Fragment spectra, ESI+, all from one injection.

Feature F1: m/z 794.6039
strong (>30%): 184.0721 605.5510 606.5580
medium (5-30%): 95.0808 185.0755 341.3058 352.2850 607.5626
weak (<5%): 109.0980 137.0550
Likely formula C46H84NO7P ([M+H]+, ion C46H85NO7P+). Likely class: Glycerophospholipids. This scan alone may not settle the call. Confidence 0.86. tR 615 s.
Assigned peaks: m/z 605.5510 C39H73O4+; m/z 352.2850 C21H38NO3+; m/z 341.3058 C21H41O3+; m/z 184.0721 C5H15NO4P+

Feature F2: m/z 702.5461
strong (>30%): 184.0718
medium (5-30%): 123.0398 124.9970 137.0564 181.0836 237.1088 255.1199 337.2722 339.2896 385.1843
The ion is C39H77NO7P+. This scan alone may not settle the call. Confidence 0.94. tR 636 s.
Assigned peaks: m/z 339.2896 C21H39O3+; m/z 337.2722 C21H37O3+; m/z 184.0718 C5H15NO4P+

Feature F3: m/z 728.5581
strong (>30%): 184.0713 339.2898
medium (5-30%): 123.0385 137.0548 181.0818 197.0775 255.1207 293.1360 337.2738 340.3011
The ion is C41H79NO7P+. This scan alone may not settle the call. Confidence 0.96. tR 669 s.
Assigned peaks: m/z 340.3011 C24H38N+; m/z 339.2898 C21H39O3+; m/z 337.2738 C21H37O3+; m/z 184.0713 C5H15NO4P+

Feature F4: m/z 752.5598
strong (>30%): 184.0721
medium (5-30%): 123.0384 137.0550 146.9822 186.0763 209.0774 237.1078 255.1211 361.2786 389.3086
Ion formula probably C43H79NO7P+. tR 686 s.
Assigned peaks: m/z 184.0721 C5H15NO4P+

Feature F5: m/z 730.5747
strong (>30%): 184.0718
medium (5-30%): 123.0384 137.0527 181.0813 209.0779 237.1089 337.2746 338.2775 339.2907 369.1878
The ion is C41H81NO7P+. This scan alone may not settle the call. Confidence 0.91. tR 699 s.
Assigned peaks: m/z 337.2746 C21H37O3+; m/z 184.0718 C5H15NO4P+

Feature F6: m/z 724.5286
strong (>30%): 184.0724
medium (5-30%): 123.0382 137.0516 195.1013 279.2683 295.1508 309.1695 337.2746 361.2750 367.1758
Ion formula probably C41H75NO7P+. Confidence 0.58. tR 705 s.
Assigned peaks: m/z 337.2746 C21H37O3+; m/z 279.2683 C19H35O+; m/z 195.1013 C11H15O3+; m/z 184.0724 C5H15NO4P+

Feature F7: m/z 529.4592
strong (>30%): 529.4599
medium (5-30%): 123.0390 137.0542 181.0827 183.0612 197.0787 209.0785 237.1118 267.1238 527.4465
Ion formula probably C33H62NaO3+. Another ion of the same compound would help confirm this. tR 721 s.

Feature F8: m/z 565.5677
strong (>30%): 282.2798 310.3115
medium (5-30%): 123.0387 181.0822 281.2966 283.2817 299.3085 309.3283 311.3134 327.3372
Tentatively N-[2-(hexadecanoylamino)ethyl]octadecanamide, CCCCCCCCCCCCCCCCCC(=O)NCCNC(=O)CCCCCCCCCCCCCCC or a related isomer (C36H72N2O2, [M+H]+). Confidence 0.52. tR 722 s.
Assigned peaks: m/z 327.3372 C20H43N2O+; m/z 310.3115 C20H40NO+; m/z 309.3283 C20H41N2+; m/z 282.2798 C18H36NO+; m/z 281.2966 C18H37N2+
Possible structures for C36H72N2O2 [M+H]+ (probability): N-[2-(hexadecanoylamino)ethyl]octadecanamide, CCCCCCCCCCCCCCCCCC(=O)NCCNC(=O)CCCCCCCCCCCCCCC (0.40); not listed (0.60)

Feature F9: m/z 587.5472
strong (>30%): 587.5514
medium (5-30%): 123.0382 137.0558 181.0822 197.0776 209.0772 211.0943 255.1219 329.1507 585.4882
Ion formula probably C36H72N2NaO2+. Another ion of the same compound would help confirm this. tR 722 s.

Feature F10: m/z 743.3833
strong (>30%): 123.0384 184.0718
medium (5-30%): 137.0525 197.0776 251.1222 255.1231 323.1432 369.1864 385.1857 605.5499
Unknown. tR 747 s.

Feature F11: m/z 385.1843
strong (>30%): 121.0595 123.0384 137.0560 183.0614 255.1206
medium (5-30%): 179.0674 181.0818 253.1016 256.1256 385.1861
Reads as calcium adduct ion (CaC17H33N2O3S+). Confidence 0.59. tR 790 s.

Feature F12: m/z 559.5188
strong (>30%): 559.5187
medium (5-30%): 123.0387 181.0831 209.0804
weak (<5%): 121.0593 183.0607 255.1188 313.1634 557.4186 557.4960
Ion formula probably C34H68N2NaO2+. Another ion of the same compound would help confirm this. tR 813 s.

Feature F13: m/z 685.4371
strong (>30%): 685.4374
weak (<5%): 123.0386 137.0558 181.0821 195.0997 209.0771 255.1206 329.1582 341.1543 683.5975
The ion is C42H63NaO4P+. Another ion of the same compound would help confirm this. tR 825 s.

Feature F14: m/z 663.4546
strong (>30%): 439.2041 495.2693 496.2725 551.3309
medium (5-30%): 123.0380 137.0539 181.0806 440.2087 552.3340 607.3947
The ion is C42H64O4P+. tR 825 s.

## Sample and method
Source: Homo sapiens
Mass spectrometer: maXis
Run details: blank or medium control
Material: sputum
Extract: ethyl acetate and methanol
Method: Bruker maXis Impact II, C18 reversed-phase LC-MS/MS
Clinical group: cystic fibrosis
Dataset: Longitudinal CF Sputum Samples
Tags: Cystic Fibrosis
Accession: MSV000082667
